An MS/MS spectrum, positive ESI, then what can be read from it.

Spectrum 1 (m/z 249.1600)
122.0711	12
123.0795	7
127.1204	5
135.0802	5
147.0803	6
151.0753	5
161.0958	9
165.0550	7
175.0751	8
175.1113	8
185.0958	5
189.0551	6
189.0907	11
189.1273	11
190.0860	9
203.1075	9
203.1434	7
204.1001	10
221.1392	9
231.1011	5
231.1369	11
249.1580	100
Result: Precursor loses C3H9N to 190.0860. Fragments with one fitting formula: 161.0958 C11H13O+, 151.0753 C9H11O2+, 135.0802 C9H11O+. Eluted at 36 s.

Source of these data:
Source given for the study: environmental samples
Acquired on: Q Exactive
Preparation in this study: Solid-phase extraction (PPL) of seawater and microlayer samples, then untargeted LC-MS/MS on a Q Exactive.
Material: total organic matter
Extract: solid-phase extraction (PPL)
Setting: seaspray mesocosm
Project: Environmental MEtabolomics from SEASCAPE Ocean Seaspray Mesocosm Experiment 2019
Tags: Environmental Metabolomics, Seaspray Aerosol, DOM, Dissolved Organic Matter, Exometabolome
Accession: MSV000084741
